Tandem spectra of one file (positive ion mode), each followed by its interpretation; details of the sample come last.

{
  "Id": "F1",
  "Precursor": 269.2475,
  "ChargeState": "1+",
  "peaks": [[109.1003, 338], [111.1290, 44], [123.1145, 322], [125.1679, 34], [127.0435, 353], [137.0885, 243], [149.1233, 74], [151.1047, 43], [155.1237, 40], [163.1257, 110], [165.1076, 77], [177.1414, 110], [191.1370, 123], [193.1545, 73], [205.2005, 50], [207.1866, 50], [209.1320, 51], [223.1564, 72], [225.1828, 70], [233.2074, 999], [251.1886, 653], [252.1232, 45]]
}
Composition C17H33O2+; not identified further. This scan alone may not settle the call. Much of the strong signal is not assigned to this ion. tR 13.7 min.

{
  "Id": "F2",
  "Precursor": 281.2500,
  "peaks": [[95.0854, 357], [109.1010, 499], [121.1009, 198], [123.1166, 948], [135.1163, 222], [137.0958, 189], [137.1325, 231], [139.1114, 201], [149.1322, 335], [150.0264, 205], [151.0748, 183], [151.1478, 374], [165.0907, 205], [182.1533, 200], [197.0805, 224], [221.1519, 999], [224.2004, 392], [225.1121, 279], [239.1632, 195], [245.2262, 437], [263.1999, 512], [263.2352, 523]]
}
Not annotated. tR 12.9 min.

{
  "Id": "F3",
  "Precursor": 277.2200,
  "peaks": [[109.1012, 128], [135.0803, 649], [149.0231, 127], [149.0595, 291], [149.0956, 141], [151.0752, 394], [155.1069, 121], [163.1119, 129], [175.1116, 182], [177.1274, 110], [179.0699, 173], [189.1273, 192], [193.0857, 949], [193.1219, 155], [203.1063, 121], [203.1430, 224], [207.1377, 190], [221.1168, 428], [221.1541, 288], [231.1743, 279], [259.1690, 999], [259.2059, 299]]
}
Not annotated. tR 14.0 min.

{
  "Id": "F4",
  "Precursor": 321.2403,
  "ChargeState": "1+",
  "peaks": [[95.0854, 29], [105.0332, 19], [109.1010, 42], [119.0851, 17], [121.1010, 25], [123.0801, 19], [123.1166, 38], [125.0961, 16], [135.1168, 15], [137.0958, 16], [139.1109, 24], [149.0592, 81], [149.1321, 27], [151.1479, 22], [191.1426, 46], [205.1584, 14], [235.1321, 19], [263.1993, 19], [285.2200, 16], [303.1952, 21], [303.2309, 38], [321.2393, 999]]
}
Mass differences fit H2O to 303.2309, 2 H2O to 285.2200. Small ions: 151.1479 C11H19+, 149.1321 C11H17+, 137.0958 C9H13O+, 125.0961 C8H13O+, 123.1166 C9H15+, 121.1010 C9H13+, 119.0851 C9H11+, 109.1010 C8H13+, 95.0854 C7H11+. tR 13.6 min.

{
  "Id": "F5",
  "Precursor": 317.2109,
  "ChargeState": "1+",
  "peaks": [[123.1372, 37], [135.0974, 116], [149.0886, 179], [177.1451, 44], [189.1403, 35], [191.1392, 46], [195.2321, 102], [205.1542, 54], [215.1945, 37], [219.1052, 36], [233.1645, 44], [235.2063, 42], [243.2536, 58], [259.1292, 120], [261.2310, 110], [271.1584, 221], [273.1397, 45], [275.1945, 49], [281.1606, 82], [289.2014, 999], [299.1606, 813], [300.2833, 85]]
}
Composition C20H29O3+; not identified further. This scan alone may not settle the call. Much of the strong signal is not assigned to this ion. tR 13.3 min.

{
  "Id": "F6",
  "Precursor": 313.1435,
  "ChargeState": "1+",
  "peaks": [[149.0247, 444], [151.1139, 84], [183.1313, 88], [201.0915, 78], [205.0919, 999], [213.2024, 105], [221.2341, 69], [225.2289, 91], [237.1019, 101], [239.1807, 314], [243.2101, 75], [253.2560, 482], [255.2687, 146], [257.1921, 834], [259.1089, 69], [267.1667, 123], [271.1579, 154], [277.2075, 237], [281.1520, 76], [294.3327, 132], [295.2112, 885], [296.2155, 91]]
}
Composition C19H21O4+; not identified further. This scan alone may not settle the call. Much of the strong signal is not assigned to this ion. tR 13.6 min.

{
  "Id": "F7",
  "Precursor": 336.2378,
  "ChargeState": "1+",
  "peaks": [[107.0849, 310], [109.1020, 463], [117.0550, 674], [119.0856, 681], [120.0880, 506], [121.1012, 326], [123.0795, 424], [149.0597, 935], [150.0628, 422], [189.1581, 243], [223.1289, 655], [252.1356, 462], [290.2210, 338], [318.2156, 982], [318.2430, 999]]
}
Small ions: 121.1012 C9H13+, 119.0856 C9H11+, 117.0550 C5H9O3+, 107.0849 C8H11+. tR 12.6 min.

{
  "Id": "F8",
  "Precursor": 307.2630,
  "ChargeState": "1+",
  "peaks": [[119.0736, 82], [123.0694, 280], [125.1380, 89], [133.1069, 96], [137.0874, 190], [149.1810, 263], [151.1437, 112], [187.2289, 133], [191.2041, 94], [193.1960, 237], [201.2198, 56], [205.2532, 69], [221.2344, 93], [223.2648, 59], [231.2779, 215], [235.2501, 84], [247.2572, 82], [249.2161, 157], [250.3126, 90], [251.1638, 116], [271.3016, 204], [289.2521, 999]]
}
Composition C20H35O2+; not identified further. Much of the strong signal is not assigned to this ion. tR 13.3 min.

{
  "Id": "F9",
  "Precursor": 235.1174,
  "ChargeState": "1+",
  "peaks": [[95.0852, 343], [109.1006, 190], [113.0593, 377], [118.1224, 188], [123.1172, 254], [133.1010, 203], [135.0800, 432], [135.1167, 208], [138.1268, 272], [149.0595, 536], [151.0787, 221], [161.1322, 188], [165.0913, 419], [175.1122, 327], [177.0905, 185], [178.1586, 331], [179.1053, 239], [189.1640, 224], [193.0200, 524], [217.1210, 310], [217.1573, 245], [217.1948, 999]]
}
Small ions: 123.1172 C9H15+, 95.0852 C7H11+. tR 12.3 min.

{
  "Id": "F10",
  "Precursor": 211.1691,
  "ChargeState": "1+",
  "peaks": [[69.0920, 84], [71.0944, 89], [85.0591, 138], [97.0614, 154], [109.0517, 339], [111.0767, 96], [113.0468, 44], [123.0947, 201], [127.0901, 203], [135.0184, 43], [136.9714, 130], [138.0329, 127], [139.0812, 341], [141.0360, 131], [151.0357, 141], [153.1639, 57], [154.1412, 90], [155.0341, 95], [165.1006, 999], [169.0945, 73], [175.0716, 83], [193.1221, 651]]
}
Composition C13H23O2+; not identified further. This scan alone may not settle the call. Much of the strong signal is not assigned to this ion. tR 12.6 min.

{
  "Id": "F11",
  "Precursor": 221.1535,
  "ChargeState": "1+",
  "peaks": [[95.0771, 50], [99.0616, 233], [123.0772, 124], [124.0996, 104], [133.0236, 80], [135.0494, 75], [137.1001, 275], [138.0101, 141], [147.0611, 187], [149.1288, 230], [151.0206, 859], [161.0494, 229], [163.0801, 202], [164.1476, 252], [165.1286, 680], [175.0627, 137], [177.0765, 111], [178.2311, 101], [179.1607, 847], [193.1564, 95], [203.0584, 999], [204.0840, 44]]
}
Composition C14H21O2+; not identified further. This scan alone may not settle the call. Much of the strong signal is not assigned to this ion. tR 13.8 min.

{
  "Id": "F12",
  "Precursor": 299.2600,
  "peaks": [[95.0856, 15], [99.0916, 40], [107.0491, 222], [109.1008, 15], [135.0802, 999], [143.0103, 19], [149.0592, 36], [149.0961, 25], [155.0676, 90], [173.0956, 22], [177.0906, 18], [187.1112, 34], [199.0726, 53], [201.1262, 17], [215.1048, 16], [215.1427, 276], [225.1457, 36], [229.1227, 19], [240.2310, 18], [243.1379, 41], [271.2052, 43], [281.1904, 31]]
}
Unknown. tR 13.6 min.

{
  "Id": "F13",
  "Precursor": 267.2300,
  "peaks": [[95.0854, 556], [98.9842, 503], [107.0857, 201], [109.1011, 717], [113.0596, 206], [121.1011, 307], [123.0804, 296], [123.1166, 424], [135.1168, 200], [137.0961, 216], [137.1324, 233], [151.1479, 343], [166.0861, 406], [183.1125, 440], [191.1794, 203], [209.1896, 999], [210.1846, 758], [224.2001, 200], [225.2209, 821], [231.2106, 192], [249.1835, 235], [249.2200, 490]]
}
Mass differences fit H2O to 249.2200. Small ions: 151.1479 C11H19+, 137.1324 C10H17+, 137.0961 C9H13O+, 135.1168 C10H15+, 123.1166 C9H15+, 123.0804 C8H11O+, 121.1011 C9H13+, 113.0596 C6H9O2+, 109.1011 C8H13+, 107.0857 C8H11+, 95.0854 C7H11+. tR 14.0 min.

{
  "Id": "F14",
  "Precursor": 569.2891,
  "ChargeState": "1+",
  "peaks": [[95.0492, 12], [105.0698, 14], [107.0491, 60, "C7H7O+"], [133.0645, 95, "C9H9O+"], [133.0861, 18], [135.0803, 999, "C9H11O+"], [147.0805, 18], [161.0960, 11], [173.0960, 107, "C12H13O+"], [191.1067, 32], [285.1481, 237, "C18H21O3+"], [325.1798, 206, "C21H25O3+"], [371.1626, 14], [569.2878, 24, "C36H41O6+ precursor"]]
}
[M+H]+ of C36H40O6; a weak lead is CC(C)(c1ccc(O)cc1)c1ccc(OCC(O)COc2ccc(C(C)(C)c3ccc(OCC4CO4)cc3)cc2)cc1 or something close to it. Class: Benzene and substituted derivatives. tR 13.9 min.
Ranked candidates for C36H40O6 [M+H]+: 0.30 CC1(C)c2ccc(cc2)OCC(O)COc2ccc(cc2)C(C)(C)c2ccc(cc2)OCC(O)COc2ccc1cc2; 0.25 CC(C)(c1ccc(O)cc1)c1ccc(OCC(O)COc2ccc(C(C)(C)c3ccc(OCC4CO4)cc3)cc2)cc1; 0.45 something else

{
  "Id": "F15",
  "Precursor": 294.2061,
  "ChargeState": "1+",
  "peaks": [[121.0258, 13], [140.1432, 68], [161.0957, 154, "C11H13O+"], [165.0542, 39], [174.9266, 12], [175.1120, 43, "C12H15O+"], [180.1732, 20], [195.1852, 32], [203.1062, 395], [221.1168, 999, "C13H17O3+"], [237.2313, 15], [276.2319, 47], [277.2155, 25], [294.2088, 122, "C17H28NO3+ precursor"]]
}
C17H28NO3+; most likely C17H24O3 as [M+NH4]+. No structure assigned. Class: Benzene and substituted derivatives. tR 12.3 min.

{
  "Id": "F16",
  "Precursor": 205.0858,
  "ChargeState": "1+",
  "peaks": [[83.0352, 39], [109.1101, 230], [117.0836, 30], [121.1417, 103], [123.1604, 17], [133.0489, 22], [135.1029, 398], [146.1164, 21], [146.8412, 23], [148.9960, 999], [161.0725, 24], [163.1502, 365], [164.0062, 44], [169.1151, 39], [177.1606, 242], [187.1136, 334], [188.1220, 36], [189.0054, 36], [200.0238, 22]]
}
Composition C12H13O3+; not identified further. This scan alone may not settle the call. Much of the strong signal is not assigned to this ion. tR 12.4 min.

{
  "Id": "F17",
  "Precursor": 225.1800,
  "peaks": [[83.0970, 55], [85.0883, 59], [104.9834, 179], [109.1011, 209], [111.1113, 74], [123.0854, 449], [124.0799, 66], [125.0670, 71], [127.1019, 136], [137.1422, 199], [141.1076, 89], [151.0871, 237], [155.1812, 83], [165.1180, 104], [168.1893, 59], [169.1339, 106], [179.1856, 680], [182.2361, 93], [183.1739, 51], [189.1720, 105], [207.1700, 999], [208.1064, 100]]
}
Mass differences fit H2O to 207.1700. tR 13.3 min.

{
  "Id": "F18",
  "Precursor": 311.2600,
  "peaks": [[95.0855, 171, "C7H11+"], [97.1010, 80, "C7H13+"], [105.0334, 115, "C7H5O+"], [109.1010, 235, "C8H13+"], [111.1166, 62, "C8H15+"], [121.1010, 148, "C9H13+"], [123.1166, 404, "C9H15+"], [135.1165, 117, "C10H15+"], [137.0957, 55, "C9H13O+"], [137.1322, 102, "C10H17+"], [149.1323, 84, "C11H17+"], [151.1478, 98, "C11H19+"], [163.1476, 111, "C12H19+"], [165.1635, 72, "C12H21+"], [189.0909, 86], [207.0800, 63], [247.2417, 83, "C18H31+"], [265.2522, 74, "C18H33O+"], [275.2365, 186, "C19H31O+"], [283.1684, 171], [293.2468, 793, "C19H33O2+"], [311.2569, 999, "C19H35O3+ precursor"]]
}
Tentative composition C19H35O3+. tR 14.0 min.

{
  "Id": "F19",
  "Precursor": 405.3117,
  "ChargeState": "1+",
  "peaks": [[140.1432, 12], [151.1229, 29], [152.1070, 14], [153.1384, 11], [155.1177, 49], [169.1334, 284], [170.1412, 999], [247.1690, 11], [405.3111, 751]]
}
Tentative formulas, best first: C24H41N2O3+ (100% of fragment height). Top candidate: [M+H]+ of C24H40N2O3. Assuming C24H41N2O3+: main product ions: 169.1334 C9H17N2O+, 155.1177 C8H15N2O+. tR 13.5 min.

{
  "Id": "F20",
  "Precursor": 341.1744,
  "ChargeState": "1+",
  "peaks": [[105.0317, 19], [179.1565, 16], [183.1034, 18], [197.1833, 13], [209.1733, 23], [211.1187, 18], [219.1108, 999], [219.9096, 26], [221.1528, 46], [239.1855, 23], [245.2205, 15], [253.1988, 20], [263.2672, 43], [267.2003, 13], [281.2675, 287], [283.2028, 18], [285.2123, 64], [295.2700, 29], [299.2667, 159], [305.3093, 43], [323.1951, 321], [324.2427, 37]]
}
Composition C21H25O4+; not identified further. This scan alone may not settle the call. Much of the strong signal is not assigned to this ion. tR 12.8 min.

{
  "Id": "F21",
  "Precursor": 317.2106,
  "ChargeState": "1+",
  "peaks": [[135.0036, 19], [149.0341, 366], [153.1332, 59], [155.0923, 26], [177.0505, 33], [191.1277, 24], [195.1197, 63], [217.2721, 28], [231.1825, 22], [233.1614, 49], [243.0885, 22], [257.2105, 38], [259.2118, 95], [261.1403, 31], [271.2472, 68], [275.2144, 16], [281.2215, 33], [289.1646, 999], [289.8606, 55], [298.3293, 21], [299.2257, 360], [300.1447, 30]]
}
Composition C20H29O3+; not identified further. This scan alone may not settle the call. Much of the strong signal is not assigned to this ion. tR 12.2 min.

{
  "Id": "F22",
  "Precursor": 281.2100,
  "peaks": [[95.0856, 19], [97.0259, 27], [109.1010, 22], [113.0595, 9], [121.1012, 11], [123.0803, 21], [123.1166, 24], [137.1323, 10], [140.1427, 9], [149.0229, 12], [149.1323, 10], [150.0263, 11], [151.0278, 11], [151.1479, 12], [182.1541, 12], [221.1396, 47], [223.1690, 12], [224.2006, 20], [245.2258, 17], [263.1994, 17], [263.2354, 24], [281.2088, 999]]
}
Mass differences fit H2O to 263.1994. Small ions: 151.1479 C11H19+, 149.1323 C11H17+, 137.1323 C10H17+, 123.1166 C9H15+, 123.0803 C8H11O+, 121.1012 C9H13+, 113.0595 C6H9O2+, 109.1010 C8H13+, 95.0856 C7H11+. tR 14.0 min.

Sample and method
Species: Homo sapiens
Mass spectrometer: LTQ Orbitrap Velos
Preparation in this study: MPLEx chloroform/methanol extraction; lipid (organic) phase analysed by LC-MS/MS on LTQ Orbitrap Velos, positive mode, HSS T3 column.
Extract: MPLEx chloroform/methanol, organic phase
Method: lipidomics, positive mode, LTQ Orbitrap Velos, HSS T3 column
Material: primary human airway epithelial cells
Time: 0 h
Treatment: icMERS-CoV infection
Dataset: Primary human airway epithelial cells lipidome response to an icMERS coronavirus
Keywords: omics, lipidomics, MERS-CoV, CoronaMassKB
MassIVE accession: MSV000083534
